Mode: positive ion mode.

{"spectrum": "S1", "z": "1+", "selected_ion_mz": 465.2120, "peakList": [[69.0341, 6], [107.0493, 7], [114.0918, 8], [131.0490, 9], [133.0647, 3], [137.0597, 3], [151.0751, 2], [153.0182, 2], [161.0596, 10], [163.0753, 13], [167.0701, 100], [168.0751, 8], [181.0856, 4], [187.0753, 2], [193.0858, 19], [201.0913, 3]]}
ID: Fragments with one fitting formula: 114.0918 C6H12NO+, 107.0493 C7H7O+, 69.0341 C4H5O+. tR 2.8 min.

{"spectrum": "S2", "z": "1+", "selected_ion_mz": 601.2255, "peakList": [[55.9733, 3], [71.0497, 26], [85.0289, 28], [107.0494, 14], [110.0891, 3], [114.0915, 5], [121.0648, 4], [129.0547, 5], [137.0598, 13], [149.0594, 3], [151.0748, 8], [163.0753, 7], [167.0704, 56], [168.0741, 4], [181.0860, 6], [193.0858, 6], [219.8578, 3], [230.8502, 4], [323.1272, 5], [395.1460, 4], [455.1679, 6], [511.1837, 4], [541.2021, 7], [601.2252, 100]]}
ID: Fragments with one fitting formula: 129.0547 C6H9O3+, 121.0648 C8H9O+, 114.0915 C6H12NO+, 107.0494 C7H7O+, 85.0289 C4H5O2+, 71.0497 C4H7O+. tR 2.8 min.

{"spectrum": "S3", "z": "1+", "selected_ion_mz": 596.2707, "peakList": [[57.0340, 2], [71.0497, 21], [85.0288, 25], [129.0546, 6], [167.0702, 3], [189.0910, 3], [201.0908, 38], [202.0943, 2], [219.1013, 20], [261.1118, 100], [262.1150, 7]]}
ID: Fragments with one fitting formula: 85.0288 C4H5O2+, 71.0497 C4H7O+. tR 2.8 min.

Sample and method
Organism: Euphorbiaceae
Acquired on: Q-Exactive Plus
Study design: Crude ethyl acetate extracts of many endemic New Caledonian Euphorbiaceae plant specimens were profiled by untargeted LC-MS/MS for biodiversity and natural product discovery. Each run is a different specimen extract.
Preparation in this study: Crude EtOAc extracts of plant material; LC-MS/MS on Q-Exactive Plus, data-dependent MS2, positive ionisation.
Sample metadata: material: plant crude extract; setting: New Caledonia; method: Q-Exactive Plus, ddMS2, positive mode; extract: ethyl acetate
Project: New Caledonian Euphorbiaceae part2
